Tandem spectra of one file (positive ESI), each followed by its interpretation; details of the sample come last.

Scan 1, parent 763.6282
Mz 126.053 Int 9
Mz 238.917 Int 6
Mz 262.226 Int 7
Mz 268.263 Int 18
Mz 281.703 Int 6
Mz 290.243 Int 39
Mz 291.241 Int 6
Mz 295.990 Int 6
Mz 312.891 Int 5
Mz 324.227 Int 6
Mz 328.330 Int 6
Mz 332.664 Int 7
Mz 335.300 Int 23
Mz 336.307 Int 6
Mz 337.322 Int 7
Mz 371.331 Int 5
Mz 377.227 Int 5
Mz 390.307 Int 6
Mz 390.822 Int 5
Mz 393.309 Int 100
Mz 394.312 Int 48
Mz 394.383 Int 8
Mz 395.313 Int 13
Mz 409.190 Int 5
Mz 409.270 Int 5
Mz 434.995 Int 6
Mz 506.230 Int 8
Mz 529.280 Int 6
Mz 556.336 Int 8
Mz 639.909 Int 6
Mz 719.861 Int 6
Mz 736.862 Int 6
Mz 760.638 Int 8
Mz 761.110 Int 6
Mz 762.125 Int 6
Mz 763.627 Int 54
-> Best ion formula, uncertain: C42H84N4NaO6+. A better scan would help confirm this. Observed at 5.4 min.
Peak formulas, by exact mass: 126.053 C4H9NNaO2+; 268.263 C17H34NO+; 328.330 C19H42N3O+; 390.307 C21H41N3NaO2+; 763.627 precursor

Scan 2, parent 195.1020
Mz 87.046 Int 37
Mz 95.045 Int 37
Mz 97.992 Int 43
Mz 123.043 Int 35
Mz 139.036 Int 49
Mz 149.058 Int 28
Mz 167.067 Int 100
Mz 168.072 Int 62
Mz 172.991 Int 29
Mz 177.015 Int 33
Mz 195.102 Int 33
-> Best ion formula, uncertain: C11H15O3+. Some main peaks are unassigned, so the spectrum may be mixed. Observed at 5.4 min.

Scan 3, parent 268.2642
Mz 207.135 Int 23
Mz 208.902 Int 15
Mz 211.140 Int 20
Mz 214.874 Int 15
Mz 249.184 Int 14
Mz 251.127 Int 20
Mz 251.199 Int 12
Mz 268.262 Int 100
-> Best ion formula, uncertain: C17H34NO+. A better scan would help confirm this. Observed at 5.4 min.

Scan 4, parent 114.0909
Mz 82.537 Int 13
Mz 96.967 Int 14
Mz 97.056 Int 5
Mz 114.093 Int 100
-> Best ion formula, uncertain: C6H12NO+. A better scan would help confirm this. Observed at 5.4 min.

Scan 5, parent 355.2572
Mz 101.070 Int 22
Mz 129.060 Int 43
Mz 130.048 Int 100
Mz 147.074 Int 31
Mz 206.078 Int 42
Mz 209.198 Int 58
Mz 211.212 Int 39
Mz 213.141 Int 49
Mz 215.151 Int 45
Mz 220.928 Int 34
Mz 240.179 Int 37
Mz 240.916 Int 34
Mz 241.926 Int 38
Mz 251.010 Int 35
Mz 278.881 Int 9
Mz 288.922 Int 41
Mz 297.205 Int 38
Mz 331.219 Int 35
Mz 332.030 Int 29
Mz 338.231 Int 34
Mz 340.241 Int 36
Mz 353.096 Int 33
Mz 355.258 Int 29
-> The ion is C19H35N2O4+. A better scan would help confirm this. Some main peaks are unassigned, so the spectrum may be mixed. Observed at 5.4 min.

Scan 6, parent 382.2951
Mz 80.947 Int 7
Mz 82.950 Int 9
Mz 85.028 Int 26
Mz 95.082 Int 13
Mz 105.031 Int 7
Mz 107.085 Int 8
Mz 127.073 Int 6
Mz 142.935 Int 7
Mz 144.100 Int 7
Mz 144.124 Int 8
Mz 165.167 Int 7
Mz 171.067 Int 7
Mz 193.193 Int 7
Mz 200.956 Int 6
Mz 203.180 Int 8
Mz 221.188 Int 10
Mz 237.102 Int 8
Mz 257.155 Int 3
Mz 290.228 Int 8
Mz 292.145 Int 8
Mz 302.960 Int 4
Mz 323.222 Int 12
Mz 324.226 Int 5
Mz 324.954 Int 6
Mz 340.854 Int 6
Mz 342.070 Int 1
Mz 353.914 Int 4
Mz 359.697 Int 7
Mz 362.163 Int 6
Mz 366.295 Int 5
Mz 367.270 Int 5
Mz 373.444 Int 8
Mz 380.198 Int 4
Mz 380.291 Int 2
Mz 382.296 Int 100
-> Best ion formula, uncertain: C22H40NO4+. Observed at 5.4 min.

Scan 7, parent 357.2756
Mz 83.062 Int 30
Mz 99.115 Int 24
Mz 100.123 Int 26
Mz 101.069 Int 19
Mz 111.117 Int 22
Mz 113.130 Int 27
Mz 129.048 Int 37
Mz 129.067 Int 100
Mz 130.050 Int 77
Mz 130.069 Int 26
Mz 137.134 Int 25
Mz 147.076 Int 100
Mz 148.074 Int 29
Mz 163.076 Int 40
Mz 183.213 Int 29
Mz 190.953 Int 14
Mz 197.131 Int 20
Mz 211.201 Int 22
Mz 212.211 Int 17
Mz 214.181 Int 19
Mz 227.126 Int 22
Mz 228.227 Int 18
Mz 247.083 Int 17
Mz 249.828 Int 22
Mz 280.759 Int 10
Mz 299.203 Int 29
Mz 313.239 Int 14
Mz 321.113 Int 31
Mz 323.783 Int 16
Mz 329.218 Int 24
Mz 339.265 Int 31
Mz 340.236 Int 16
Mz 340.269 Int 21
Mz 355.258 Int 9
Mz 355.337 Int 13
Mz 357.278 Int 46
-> [M+H]+ of C19H36N2O4; probably Gln-C14:0, CCCCCCCCCCCCCC(=O)NC(CCC(N)=O)C(=O)O or a near isomer. Observed at 5.4 min.

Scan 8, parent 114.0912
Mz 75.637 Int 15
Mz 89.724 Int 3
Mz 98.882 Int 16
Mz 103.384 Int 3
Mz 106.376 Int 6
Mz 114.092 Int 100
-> The ion is C6H12NO+. A better scan would help confirm this. Observed at 5.5 min.

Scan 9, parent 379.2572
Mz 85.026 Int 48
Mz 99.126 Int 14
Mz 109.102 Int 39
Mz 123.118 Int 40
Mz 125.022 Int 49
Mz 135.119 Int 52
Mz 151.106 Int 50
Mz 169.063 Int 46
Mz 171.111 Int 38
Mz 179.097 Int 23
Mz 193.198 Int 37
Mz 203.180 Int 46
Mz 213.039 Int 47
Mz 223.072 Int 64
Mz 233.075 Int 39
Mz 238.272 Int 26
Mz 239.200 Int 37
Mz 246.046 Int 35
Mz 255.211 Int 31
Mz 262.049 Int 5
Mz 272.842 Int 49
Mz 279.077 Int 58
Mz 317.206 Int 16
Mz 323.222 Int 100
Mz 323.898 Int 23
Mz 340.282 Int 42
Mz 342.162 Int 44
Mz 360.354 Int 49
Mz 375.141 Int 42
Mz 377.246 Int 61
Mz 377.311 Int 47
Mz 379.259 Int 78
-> The ion is C19H36N2NaO4+. Another ion of the same compound would help confirm this. Observed at 5.5 min.

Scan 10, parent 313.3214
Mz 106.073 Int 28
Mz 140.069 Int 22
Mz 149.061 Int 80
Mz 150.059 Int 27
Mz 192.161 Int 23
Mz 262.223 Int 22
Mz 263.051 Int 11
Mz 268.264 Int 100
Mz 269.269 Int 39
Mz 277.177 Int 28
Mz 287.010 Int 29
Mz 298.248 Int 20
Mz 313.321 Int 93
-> Best ion formula, uncertain: C19H41N2O+. A better scan would help confirm this. Some main peaks are unassigned, so the spectrum may be mixed. Observed at 5.6 min.

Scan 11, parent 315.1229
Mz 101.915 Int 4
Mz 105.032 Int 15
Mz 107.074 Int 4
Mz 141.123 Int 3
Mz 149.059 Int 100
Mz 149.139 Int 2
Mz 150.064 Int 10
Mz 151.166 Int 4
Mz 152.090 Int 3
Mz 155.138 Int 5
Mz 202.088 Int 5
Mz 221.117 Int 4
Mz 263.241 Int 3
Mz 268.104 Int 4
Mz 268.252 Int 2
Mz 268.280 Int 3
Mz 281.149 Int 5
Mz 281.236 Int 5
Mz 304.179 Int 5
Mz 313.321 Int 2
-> Likely Diethylene glycol dibenzoate, O=C(OCCOCCOC(=O)c1ccccc1)c1ccccc1 (C18H18O5, [M+H]+). A better scan would help confirm this. Observed at 5.6 min.
Structure candidates for C18H18O5 [M+H]+, most likely first: Diethylene glycol dibenzoate, O=C(OCCOCCOC(=O)c1ccccc1)c1ccccc1, p=87%; other, p=13%
Peak formulas, by exact mass: 105.032 C7H5O+ benzoyl; 149.059 C9H9O2+

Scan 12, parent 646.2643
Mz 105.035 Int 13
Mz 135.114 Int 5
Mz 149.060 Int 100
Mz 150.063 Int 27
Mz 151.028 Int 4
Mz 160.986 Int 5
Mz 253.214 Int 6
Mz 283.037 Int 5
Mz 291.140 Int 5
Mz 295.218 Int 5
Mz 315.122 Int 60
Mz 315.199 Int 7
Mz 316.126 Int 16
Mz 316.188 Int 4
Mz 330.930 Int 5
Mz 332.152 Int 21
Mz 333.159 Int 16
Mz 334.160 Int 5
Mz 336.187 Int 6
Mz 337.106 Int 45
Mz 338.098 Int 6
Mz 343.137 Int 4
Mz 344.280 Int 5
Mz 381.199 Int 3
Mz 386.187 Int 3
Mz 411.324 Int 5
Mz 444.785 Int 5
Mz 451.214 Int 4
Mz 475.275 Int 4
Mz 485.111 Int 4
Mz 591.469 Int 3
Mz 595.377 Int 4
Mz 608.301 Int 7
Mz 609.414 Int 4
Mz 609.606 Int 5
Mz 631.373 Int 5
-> Likely Diethylene glycol dibenzoate, O=C(OCCOCCOC(=O)c1ccccc1)c1ccccc1 (C18H18O5, [2M+NH4]+). Another ion of the same compound would help confirm this. Observed at 5.6 min.
Peak formulas, by exact mass: 149.060 C9H9O2+; 253.214 C16H29O2+; 291.140 C20H19O2+; 315.122 C18H19O5+; 332.152 C18H22NO5+; 337.106 C20H17O5+

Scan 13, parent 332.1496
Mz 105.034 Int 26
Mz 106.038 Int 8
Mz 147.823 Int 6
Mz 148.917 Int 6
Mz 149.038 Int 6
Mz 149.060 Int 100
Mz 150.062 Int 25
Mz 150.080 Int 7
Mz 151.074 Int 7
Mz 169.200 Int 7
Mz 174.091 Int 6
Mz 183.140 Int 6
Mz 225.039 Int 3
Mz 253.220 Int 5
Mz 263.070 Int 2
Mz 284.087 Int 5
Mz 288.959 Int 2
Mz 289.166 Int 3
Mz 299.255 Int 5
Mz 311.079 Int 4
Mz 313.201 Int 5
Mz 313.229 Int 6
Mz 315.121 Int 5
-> Likely Diethylene glycol dibenzoate, O=C(OCCOCCOC(=O)c1ccccc1)c1ccccc1 (C18H18O5, [M+NH4]+). A better scan would help confirm this. Observed at 5.6 min.
Structure candidates for C18H18O5 [M+NH4]+, most likely first: Diethylene glycol dibenzoate, O=C(OCCOCCOC(=O)c1ccccc1)c1ccccc1, p=73%; other, p=27%
Peak formulas, by exact mass: 105.034 C7H5O+ benzoyl; 149.060 C9H9O2+; 151.074 C9H11O2+; 174.091 C11H12NO+; 315.121 C18H19O5+

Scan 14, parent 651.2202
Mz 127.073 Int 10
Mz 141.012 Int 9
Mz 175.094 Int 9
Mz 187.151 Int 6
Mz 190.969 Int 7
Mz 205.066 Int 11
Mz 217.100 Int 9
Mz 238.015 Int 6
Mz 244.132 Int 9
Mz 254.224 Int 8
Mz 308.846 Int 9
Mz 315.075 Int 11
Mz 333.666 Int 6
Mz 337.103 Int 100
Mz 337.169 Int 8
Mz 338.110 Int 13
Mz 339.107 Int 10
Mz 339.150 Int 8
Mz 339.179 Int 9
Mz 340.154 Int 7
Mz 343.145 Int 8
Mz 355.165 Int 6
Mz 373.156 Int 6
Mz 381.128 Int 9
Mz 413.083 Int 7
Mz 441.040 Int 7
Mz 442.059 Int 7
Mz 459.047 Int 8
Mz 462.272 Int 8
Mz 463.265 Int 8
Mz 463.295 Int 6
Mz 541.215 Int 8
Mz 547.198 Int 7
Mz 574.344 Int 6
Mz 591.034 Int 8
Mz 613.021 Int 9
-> Best ion formula, uncertain: C36H36NaO10+. A better scan would help confirm this. Observed at 5.6 min.
Peak formulas, by exact mass: 127.073 C5H12NaO2+; 315.075 C22H12NaO+; 355.165 C23H24NaO2+; 381.128 C20H22NaO6+

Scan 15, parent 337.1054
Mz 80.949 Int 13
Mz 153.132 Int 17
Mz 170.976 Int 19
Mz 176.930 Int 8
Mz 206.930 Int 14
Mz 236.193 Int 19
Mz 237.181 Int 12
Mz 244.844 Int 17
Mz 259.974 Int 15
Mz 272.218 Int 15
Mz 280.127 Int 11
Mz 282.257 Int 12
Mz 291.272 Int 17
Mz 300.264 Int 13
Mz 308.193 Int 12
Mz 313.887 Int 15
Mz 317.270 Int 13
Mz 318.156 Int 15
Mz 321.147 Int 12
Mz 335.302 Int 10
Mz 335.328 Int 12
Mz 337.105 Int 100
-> Best ion formula, uncertain: C18H18NaO5+. Another ion of the same compound would help confirm this. Some main peaks are unassigned, so the spectrum may be mixed. Observed at 5.7 min.

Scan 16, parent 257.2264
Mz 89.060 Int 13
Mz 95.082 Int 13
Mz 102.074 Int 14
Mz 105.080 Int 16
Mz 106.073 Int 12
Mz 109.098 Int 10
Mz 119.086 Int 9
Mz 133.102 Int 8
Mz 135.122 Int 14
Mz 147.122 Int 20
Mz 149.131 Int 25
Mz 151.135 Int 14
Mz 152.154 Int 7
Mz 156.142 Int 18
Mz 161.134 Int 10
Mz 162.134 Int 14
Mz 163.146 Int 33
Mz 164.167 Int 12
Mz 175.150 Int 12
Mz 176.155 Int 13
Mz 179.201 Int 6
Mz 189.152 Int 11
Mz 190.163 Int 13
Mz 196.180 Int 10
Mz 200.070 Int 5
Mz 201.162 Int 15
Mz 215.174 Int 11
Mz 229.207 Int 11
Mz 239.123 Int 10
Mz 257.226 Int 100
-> Best ion formula, uncertain: C19H29+. Some main peaks are unassigned, so the spectrum may be mixed. Observed at 5.7 min.

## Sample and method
Organism or sample type: Homo sapiens
MS platform: maXis
This injection: material: skin swab, Armpit; time: week 0.5; clinical group: healthy; treatment: personal products before study; method: C18 positive ESI, maXis Q-TOF
Title: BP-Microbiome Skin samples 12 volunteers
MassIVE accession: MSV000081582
